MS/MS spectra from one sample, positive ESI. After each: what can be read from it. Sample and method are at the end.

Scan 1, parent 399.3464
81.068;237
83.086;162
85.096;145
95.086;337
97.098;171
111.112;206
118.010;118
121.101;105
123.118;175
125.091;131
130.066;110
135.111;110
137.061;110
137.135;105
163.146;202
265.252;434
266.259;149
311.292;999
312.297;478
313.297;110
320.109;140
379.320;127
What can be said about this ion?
Ion formula C24H47O4+; adduct and structure open. RT = 502 s

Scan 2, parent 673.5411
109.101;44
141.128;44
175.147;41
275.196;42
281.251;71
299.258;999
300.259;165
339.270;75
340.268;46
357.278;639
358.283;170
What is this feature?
[M+H]+ of C42H72O6; a weak lead is CCCCCCCCC=CCCCCCCCC(=O)OC1CCC2(C)C(C1)CC(O)C1C2CC(O)C2(C)C(C(C)CCC(=O)O)CCC12 or something close to it. Confidence 0.58. RT = 516 s.
Peak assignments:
- 109.101 C8H13+
- 141.128 C9H17O+
- 175.147 C13H19+
- 299.258 C18H35O3+
- 339.270 C24H35O+
- 357.278 C24H37O2+

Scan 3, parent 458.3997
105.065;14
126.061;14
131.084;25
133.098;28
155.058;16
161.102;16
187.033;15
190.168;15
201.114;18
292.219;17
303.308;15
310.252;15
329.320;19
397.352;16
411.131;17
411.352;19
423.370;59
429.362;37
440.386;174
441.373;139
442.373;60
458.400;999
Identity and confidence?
Tentative composition C30H52NO2+. Confidence 0.79. RT = 531 s.
Peak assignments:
- 131.084 C10H11+
- 201.114 C13H15NO+•
- 329.320 C24H41+
- 440.386 C30H50NO+ loss of H2O
- 441.373 C30H49O2+ loss of NH3
- 458.400 C30H52NO2+ precursor

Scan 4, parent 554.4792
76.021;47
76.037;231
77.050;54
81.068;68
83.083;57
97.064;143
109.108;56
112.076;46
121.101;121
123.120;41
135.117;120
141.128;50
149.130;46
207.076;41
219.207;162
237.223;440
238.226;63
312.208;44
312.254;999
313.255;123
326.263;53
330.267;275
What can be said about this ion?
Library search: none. No formula scored well. Fragments with one fitting formula: 135.117 C10H15+, 121.101 C9H13+. RT = 557 s

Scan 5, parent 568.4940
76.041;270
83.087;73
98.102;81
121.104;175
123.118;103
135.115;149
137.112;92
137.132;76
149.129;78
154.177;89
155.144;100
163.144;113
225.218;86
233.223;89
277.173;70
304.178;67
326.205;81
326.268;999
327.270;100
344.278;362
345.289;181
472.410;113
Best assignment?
C34H66NO5+; most likely C34H65NO5 as [M+H]+. No structure assigned. Likely class: Carboxylic acids and derivatives. This scan alone may not settle the call. Confidence 0.89. RT = 568 s.
Candidates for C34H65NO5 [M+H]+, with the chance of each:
- CC(C)CCCCCCCCCCCC(=O)OC(CCCCCCCCCCCC(C)C)CC(=O)NCC(=O)O 46%
- CCCCCCCCCCCCCCC(CC(=O)NCC(=O)O)OC(=O)CCCCCCCCCCCC(C)C 4%
- other 50%
Peak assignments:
- 137.132 C10H17+
- 326.268 C19H36NO3+
- 344.278 C19H38NO4+

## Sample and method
Organism or sample type: Homo sapiens
Mass spectrometer: maXis
This injection: extract: methanol-water (1:1); material: feces; method: reverse phase C18, ESI positive, maXis II; clinical group: liver cirrhosis
Project: twin study
Repository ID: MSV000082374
